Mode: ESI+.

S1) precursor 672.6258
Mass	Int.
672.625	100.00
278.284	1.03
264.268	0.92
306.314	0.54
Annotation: Tentatively the lipid Cer 42:1;O2 (C42H83NO3, [M+Na]+). This ion alone may not settle the call. RT = 15.4 min Collision energy 25.
Peak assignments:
- 264.268 C18H34N+
- 278.284 C19H36N+
- 306.314 C19H41NNa+
- 672.625 precursor

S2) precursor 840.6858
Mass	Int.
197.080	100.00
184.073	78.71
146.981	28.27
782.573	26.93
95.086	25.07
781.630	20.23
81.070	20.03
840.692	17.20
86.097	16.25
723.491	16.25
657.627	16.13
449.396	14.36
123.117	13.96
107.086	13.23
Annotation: Small ions: 123.117 C9H15+, 107.086 C8H11+, 95.086 C7H11+, 86.097 C5H12N+, 81.070 C6H9+. No formula scored well. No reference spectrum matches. RT = 15.4 min Collision energy 25.

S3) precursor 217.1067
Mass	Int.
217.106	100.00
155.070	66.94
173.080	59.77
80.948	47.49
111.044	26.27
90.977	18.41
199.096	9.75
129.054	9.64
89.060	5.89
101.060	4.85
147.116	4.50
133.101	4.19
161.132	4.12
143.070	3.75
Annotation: Ion C10H17O5+, likely [M+H]+ of C10H16O5; structure open. RT = 15.4 min Collision energy 25.
Peak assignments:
- 89.060 C4H9O2+ loss of C6H8O3
- 101.060 C5H9O2+ loss of C5H8O3
- 111.044 C6H7O2+ loss of C4H10O3
- 129.054 C6H9O3+ loss of C4H8O2
- 143.070 C7H11O3+ loss of C3H6O2
- 155.070 C8H11O3+ loss of C2H6O2
- 173.080 C8H13O4+ loss of C2H4O
- 199.096 C10H15O4+ loss of H2O
- 217.106 precursor
Chance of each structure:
- Lactone G (AA-DEG), O=C1CCCCC(=O)OCCOCCO1 as [M+H]+, p=29%
- bis(2-hydroxyethyl) hexanedioate, O=C(CCCCC(=O)OCCO)OCCO as [M+H-H2O]+, p=5%
- none of these, p=66%

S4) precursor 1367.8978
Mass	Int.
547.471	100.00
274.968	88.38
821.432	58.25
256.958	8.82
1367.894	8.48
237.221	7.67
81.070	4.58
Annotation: Best ion formula, uncertain: C73H134NaO17P2+. Much of the strong signal is not assigned to this ion. RT = 15.4 min Collision energy 25.

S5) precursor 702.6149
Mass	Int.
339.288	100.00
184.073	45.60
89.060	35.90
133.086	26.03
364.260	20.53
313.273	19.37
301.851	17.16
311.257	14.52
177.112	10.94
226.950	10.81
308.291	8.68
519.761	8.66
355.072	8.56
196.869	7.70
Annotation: Small ions: 133.086 C6H13O3+, 89.060 C4H9O2+. No formula scored well. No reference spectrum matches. RT = 15.4 min Collision energy 25.

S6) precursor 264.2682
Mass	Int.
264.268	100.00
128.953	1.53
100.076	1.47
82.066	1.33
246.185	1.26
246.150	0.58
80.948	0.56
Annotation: Ion formula C18H34N+; adduct and structure open. This ion alone may not settle the call. RT = 15.4 min Collision energy 25.

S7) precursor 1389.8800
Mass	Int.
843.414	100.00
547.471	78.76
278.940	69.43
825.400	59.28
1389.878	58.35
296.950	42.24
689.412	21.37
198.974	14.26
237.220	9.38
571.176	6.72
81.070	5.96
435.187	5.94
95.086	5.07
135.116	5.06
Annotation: Small ions: 95.086 C7H11+, 81.070 C6H9+. No formula scored well. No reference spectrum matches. RT = 15.4 min Collision energy 25.

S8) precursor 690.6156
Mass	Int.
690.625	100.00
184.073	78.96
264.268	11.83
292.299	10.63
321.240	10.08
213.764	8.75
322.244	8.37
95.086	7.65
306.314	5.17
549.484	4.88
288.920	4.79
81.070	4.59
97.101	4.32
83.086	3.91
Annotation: Small ions: 97.101 C7H13+, 95.086 C7H11+. Tentative formulas, best first: C40H85NO5P+ (score 0.17, explains 46%). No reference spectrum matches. RT = 15.4 min Collision energy 25.

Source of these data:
Species: Homo sapiens
Instrument: ABI Sciex 6600 TripleTOF
Study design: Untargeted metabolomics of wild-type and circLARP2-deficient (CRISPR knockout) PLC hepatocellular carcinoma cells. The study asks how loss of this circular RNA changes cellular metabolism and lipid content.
Material: Cultured cells
Genotype: circLARP2 knockout
Strain: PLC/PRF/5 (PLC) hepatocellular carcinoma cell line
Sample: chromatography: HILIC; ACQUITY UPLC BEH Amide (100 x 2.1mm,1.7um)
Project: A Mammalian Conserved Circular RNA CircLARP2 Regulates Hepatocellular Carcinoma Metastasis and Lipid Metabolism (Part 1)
